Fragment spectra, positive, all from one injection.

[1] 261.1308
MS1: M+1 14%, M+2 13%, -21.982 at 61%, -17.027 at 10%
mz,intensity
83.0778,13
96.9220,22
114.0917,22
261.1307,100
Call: Ion formula C10H22NaO6+; adduct and structure open. This ion alone may not settle the call. It comes off at 294 s. Collision energy 30.

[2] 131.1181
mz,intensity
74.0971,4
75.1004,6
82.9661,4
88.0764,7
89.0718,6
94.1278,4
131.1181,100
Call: Tentative composition C6H15N2O+. (p = 0.82) The spectrum may be mixed. It comes off at 298 s. Collision energy 30.
Assigned peaks: m/z 74.0971 C4H12N+ (loss of C2H3NO); m/z 88.0764 C4H10NO+ (loss of C2H5N); m/z 89.0718 C3H9N2O+ (loss of C3H6); m/z 131.1181 precursor
Structure candidates for C6H14N2O [M+H]+, most likely first: N-Nitrosodipropylamine (NDPA), CCCN(CCC)N=O: 30%; something else: 70%

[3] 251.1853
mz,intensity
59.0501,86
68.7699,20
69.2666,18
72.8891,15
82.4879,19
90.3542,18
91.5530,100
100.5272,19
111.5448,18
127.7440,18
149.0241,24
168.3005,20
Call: Tentative composition C12H27O5+. This scan alone may not settle the call. Much of the strong signal is not assigned to this ion. The spectrum may be mixed. It comes off at 295 s. Collision energy 30.

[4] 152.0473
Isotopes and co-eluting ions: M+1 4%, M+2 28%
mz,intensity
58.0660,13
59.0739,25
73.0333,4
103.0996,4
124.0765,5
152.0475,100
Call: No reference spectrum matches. No confident formula. It comes off at 294 s. Collision energy 30.

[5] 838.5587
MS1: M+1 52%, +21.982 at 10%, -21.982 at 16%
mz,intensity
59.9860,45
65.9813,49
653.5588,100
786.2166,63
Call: Likely formula C46H80NO10P ([M+H]+, ion C46H81NO10P+). Much of the strong signal is not assigned to this ion. It comes off at 296 s. Collision energy 30.

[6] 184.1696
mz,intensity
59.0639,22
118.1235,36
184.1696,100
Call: Tentative composition C11H22NO+. This scan alone may not settle the call. (p = 0.80) The spectrum may be mixed. It comes off at 295 s. Collision energy 30.
Assigned peaks: m/z 118.1235 C6H16NO+ (loss of C5H6); m/z 184.1696 precursor
Structure candidates for C11H21NO [M+H]+, most likely first: 1-piperidin-1-ylhexan-1-one, CCCCCC(=O)N1CCCCC1: 17%; something else: 83%

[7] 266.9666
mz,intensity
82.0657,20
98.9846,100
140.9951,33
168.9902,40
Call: [M+H]+ of C3H8O10P2; probably 2,3-Bisphosphoglyceric acid, O=C(O)C(COP(=O)(O)O)OP(=O)(O)O or a near isomer. (p = 0.70) The spectrum may be mixed. It comes off at 298 s. Collision energy 30.
Assigned peaks: m/z 98.9846 H4O4P+; m/z 140.9951 C2H6O5P+; m/z 168.9902 C3H6O6P+ (loss of H3PO4)
Structure candidates for C3H8O10P2 [M+H]+, most likely first: 2,3-Bisphosphoglyceric acid, O=C(O)C(COP(=O)(O)O)OP(=O)(O)O: 28%; 1,3-Bisphosphoglyceric acid, O=C(OP(=O)(O)O)C(O)COP(=O)(O)O: 21%; something else: 51%

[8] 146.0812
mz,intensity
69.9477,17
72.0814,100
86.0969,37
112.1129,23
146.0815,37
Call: Tentative composition C6H12NO3+. (p = 0.79) The spectrum may be mixed. It comes off at 296 s. Collision energy 30.
Assigned peaks: m/z 72.0814 C4H10N+ (loss of C2H2O3); m/z 146.0815 precursor

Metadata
Organism or sample type: Homo sapiens
Acquired on: Thermo Q Exactive Orbitrap
Extract: methanol
Material: whole blood
Method: reversed-phase C18, positive mode
Clinical group: maple syrup urine disease
Sample: sample source: Whole blood; disease state: MSUD
Data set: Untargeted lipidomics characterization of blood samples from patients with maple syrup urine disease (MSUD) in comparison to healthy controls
